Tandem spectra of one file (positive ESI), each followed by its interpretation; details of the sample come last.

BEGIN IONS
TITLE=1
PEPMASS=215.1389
79.0554 8
80.0500 26 C5H6N+ (loss of C5H13NO3)
84.0449 12 C4H6NO+ (loss of C6H13NO2)
84.0819 8
91.0545 10 C7H7+ (loss of C3H12N2O3)
93.0702 11 C7H9+ (loss of C3H10N2O3)
95.0870 21
102.0550 6 C4H8NO2+ (loss of C6H11NO)
107.0729 13 C7H9N+•
108.0813 26 C7H10N+ (loss of C3H9NO3)
109.0657 14 C7H9O+ (loss of C3H10N2O2)
110.0726 7
116.0707 100 C5H10NO2+ (loss of C5H9NO)
122.0968 56 C8H12N+ (loss of C2H7NO3)
123.0995 16
139.0757 7 C8H11O2+ (loss of C2H8N2O)
150.0912 22 C9H12NO+ (loss of CH7NO2)
168.1013 37 C9H14NO2+ (loss of CH5NO)
END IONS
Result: C10H19N2O3+; most likely C10H18N2O3 as [M+H]+. No structure assigned. Class: Carboxylic acids and derivatives. Elutes at 105 s.

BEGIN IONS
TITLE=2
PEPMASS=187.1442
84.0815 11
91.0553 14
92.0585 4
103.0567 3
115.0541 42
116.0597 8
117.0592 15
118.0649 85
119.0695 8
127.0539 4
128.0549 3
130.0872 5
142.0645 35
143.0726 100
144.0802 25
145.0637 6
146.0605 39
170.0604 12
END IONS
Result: C9H19N2O2+; most likely C9H18N2O2 as [M+H]+. No structure assigned. Some main peaks are unassigned, so the spectrum may be mixed. Elutes at 179 s.

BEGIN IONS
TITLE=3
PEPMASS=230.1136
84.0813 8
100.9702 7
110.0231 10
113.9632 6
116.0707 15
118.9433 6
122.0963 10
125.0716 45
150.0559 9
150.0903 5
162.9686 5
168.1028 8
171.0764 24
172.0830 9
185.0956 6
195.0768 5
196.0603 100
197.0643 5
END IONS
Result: Best ion formula, uncertain: C9H16N3O4+. This spectrum alone may not be enough to confirm it. Some main peaks are unassigned, so the spectrum may be mixed. Elutes at 42 s.

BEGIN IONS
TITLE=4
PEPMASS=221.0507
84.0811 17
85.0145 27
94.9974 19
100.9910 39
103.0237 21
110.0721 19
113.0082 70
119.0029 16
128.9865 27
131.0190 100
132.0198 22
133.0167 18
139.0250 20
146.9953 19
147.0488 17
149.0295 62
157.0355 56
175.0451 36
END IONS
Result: Losses from the precursor: CH2O2 to 175.0451, CH2O2 + H2O to 157.0355. No confident formula. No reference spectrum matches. Elutes at 44 s.

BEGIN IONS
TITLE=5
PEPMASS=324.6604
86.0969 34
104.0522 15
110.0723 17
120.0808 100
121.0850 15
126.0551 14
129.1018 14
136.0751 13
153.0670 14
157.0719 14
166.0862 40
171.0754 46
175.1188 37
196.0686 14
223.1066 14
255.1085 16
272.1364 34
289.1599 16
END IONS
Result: By mass alone: 120.0808 C8H10N+, 86.0969 C5H12N+. No confident formula. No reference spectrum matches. Elutes at 199 s.

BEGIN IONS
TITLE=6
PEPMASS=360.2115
84.0452 12 C4H6NO+
84.0803 6 C5H10N+
86.0969 100 C5H12N+
102.0545 10 C4H8NO2+
127.0470 8
129.1009 20
130.0493 6 C5H8NO3+
130.0869 14 C6H12NO2+
143.1164 10
147.1122 10 C6H15N2O2+
148.0602 29 C5H10NO4+
158.0983 6
159.0755 8 C6H11N2O3+
175.1190 12
185.0570 9
185.1634 34
201.1229 8 C9H17N2O3+ (loss of C7H13NO3)
247.1286 13 C10H19N2O5+ (loss of C6H11NO)
END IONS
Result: [M+H]+ of C16H29N3O6; a weak lead is Leu-Val-Glu, CC(C)CC(N)C(=O)NC(C(=O)NC(CCC(=O)O)C(=O)O)C(C)C or something close to it. Elutes at 175 s.
Candidates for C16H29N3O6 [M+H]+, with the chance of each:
Leu-Val-Glu, CC(C)CC(N)C(=O)NC(C(=O)NC(CCC(=O)O)C(=O)O)C(C)C (0.08)
Ile-Val-Glu, CCC(C)C(N)C(=O)NC(C(=O)NC(CCC(=O)O)C(=O)O)C(C)C (0.06)
not listed (0.86)

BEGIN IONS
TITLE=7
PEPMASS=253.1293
82.0525 4
83.0610 13 C4H7N2+ (loss of C7H10N2O3)
93.0442 10 C5H5N2+ (loss of C6H12N2O3)
98.9762 4
102.0555 4
110.0716 100 C5H8N3+ (loss of C6H9NO3)
111.0731 7
119.0211 4
131.0190 5
133.0128 4
156.0783 6
158.0310 5
162.1018 6 C9H12N3+ (loss of C2H5NO3)
167.0126 4
186.0271 4
192.9850 4
235.1164 14
END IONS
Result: [M+H]+ of C11H16N4O3; a weak lead is Histidylproline, NC(Cc1c[nH]cn1)C(=O)N1CCCC1C(=O)O or something close to it. Class: Carboxylic acids and derivatives. Elutes at 39 s.
Candidates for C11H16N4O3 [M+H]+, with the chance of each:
Histidylproline, NC(Cc1c[nH]cn1)C(=O)N1CCCC1C(=O)O (0.51)
Pro-His, O=C(O)C(Cc1cnc[nH]1)NC(=O)C1CCCN1 (0.03)
not listed (0.46)

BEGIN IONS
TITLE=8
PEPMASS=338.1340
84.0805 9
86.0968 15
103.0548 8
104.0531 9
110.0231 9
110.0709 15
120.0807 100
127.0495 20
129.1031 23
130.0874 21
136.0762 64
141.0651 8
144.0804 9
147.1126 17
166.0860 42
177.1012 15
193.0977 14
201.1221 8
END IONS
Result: Candidate ion formulas, none certain: C16H21FN3O2S+, score 0.84. If right, neutral C16H20FN3O2S, [M+H]+. If C16H21FN3O2S+: fragments: 193.0977 C10H13N2O2+, 166.0860 C9H12NO2+, 147.1126 C6H15N2O2+, 144.0804 C10H10N+, 141.0651 C6H9N2O2+, 129.1031 C6H13N2O+, 127.0495 C5H7N2O2+, 120.0807 C8H10N+, 110.0709 C5H8N3+, 110.0231 C5H4NO2+, 104.0531 C4H10NS+, 86.0968 C5H12N+, 84.0805 C5H10N+. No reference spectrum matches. Elutes at 196 s.

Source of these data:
Species: Kyphosus cinerascens
Mass spectrometer: maXis
Preparation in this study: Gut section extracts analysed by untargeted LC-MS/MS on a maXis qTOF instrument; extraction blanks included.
This injection: material: gut (foregut or midgut); setting: wild-caught; treatment: wild diet
Title: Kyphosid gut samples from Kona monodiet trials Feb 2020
